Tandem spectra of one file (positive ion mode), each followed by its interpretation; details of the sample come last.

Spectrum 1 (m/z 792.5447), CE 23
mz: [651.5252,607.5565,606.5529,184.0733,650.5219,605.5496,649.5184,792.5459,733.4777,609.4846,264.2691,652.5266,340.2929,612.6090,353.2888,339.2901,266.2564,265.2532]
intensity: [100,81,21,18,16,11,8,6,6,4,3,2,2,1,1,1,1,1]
Tentative composition C45H77NO8P+. What was isolated is the M+2 isotope of that ion. (p = 0.50) The spectrum may be mixed. tR 7.2 min.

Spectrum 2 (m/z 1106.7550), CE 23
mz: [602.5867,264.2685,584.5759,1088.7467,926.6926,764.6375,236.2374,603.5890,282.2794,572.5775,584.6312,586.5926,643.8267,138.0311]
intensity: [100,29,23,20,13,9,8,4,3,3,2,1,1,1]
The ion is C58H108NO18+. Some main peaks are unassigned, so the spectrum may be mixed. tR 7.3 min.

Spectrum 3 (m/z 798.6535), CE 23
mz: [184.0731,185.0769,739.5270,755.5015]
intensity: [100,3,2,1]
Likely the lipid SM 41:3;O2 (C46H89N2O6P, [M+H]+). What was isolated is the M+1 isotope of that ion. (p = 0.90) The spectrum may be mixed. tR 7.8 min.

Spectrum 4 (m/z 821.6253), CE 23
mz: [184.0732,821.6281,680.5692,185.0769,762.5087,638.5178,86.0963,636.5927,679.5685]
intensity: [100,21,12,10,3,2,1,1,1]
Likely the lipid PC O-40:6 (C48H86NO7P, [M+H]+). What was isolated is the M+1 isotope of that ion. (p = 0.79). tR 7.8 min.

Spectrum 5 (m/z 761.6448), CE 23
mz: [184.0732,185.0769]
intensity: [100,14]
Tentatively the lipid SM 38:1;O2 (C43H87N2O6P, [M+H]+). What was isolated is the M+2 isotope of that ion. (p = 0.52) The spectrum may be mixed. tR 7.8 min.

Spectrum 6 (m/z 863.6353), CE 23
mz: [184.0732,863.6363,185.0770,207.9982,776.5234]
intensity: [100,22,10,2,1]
Lipid PC 42:6 (C50H88NO8P, [M+H]+); chains and positions are not fixed. What was isolated is the M+1 isotope of that ion. (p = 0.91). tR 7.8 min.

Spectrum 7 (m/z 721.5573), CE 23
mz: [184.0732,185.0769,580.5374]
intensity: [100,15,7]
The ion is C39H79NO8P+. Likely class: Glycerophospholipids. What was isolated is the M+1 isotope of that ion. (p = 0.97) The spectrum may be mixed. tR 7.9 min.

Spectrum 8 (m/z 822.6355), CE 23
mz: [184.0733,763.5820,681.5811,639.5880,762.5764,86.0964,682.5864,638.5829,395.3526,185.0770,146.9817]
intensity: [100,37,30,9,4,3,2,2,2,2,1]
Tentatively the lipid PC O-40:5 (C48H88NO7P, [M+H]+). (p = 0.54) The spectrum may be mixed. tR 8.1 min.
Annotated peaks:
- m/z 184.0733 C5H15NO4P+
- m/z 681.5811 C45H77O4+

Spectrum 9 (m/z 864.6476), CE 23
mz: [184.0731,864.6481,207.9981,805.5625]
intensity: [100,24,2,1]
Ion C50H91NO8P+, likely [M+H]+ of C50H90NO8P; structure open. Likely class: Glycerophospholipids. (p = 0.83). tR 8.2 min.
Annotated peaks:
- m/z 184.0731 C5H15NO4P+
- m/z 864.6481 C50H91NO8P+ precursor

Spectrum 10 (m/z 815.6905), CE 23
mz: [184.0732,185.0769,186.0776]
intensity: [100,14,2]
Likely the lipid SM 42:2;O2 (C47H93N2O6P, [M+H]+). What was isolated is the M+2 isotope of that ion. (p = 0.78) The spectrum may be mixed. tR 8.2 min.

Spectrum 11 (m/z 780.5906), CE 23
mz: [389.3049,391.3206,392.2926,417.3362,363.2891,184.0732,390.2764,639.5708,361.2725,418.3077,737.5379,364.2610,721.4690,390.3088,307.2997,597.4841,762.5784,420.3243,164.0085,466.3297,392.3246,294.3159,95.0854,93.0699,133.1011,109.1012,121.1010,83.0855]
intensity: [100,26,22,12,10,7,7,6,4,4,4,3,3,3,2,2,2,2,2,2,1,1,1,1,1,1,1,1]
The ion is C45H83NO7P+. Likely class: Glycerophospholipids. A better scan would help confirm this. (p = 0.96). tR 8.3 min.
Annotated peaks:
- m/z 184.0732 C5H15NO4P+
- m/z 361.2725 C23H37O3+
- m/z 363.2891 C23H39O3+
- m/z 389.3049 C25H41O3+
- m/z 390.2764 C20H41NO4P+
- m/z 391.3206 C25H43O3+
- m/z 392.2926 C20H43NO4P+
- m/z 417.3362 C27H45O3+
- m/z 639.5708 C43H75O3+

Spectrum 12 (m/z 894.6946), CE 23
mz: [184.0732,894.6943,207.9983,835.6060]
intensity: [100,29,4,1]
Likely the lipid PC 44:4 (C52H96NO8P, [M+H]+). (p = 0.83). tR 9.0 min.
Annotated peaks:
- m/z 184.0732 C5H15NO4P+
- m/z 894.6943 C52H97NO8P+ precursor

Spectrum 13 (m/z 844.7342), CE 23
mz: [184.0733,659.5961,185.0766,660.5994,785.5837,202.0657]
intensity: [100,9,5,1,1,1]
Lipid SM 44:1;O2 (C49H99N2O6P, [M+H]+); chains and positions are not fixed. What was isolated is the M+1 isotope of that ion. (p = 0.93) The spectrum may be mixed. tR 9.3 min.

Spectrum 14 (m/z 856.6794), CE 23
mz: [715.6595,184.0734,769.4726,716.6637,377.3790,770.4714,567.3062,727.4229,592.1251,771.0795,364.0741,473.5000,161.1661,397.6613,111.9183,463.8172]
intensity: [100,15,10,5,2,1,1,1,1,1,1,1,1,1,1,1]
The ion is C49H95NO8P+. Likely class: Glycerophospholipids. A better scan would help confirm this. (p = 0.98). tR 9.3 min.
Annotated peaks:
- m/z 184.0734 C5H15NO4P+
- m/z 715.6595 C47H87O4+

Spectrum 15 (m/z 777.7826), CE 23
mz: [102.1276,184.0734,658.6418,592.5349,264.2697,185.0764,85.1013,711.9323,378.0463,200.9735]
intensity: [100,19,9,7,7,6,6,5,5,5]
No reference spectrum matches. No formula scored well. tR 9.4 min.

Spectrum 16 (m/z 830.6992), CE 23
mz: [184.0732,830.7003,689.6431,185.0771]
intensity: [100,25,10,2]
Likely the lipid PC O-40:1 (C48H96NO7P, [M+H]+). (p = 0.81). tR 9.4 min.
Annotated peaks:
- m/z 184.0732 C5H15NO4P+
- m/z 689.6431 C45H85O4+
- m/z 830.7003 C48H97NO7P+ precursor

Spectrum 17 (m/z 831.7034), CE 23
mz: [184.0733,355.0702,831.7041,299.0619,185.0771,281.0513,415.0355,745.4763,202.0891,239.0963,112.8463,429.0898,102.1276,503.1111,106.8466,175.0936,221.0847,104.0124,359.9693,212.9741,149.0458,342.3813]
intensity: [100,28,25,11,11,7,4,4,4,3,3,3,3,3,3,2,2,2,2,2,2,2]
Likely the lipid PC O-40:1 (C48H96NO7P, [M+H]+). What was isolated is the M+1 isotope of that ion. (p = 0.82). tR 9.6 min.

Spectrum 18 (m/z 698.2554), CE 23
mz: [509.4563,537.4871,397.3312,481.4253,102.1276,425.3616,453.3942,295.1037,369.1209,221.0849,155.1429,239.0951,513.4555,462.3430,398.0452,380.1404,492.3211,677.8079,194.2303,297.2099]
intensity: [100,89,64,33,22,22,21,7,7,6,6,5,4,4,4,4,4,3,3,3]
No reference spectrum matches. No formula scored well. The spectrum may be mixed. tR 9.9 min.

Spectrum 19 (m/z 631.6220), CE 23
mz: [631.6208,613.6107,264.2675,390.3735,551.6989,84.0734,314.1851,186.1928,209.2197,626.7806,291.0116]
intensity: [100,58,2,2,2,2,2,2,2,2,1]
The ion is C42H80NO2+. What was isolated is the M+1 isotope of that ion. tR 10.2 min.

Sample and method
Source: Homo sapiens
Mass spectrometer: Thermo Orbitrap Exploris 240
Strain: HFF-hTERT fibroblasts
Material: cultured fibroblast cells
Time: 24 hours post infection
Treatment: mock infection
Sample metadata: infection status: Uninfected
Dataset: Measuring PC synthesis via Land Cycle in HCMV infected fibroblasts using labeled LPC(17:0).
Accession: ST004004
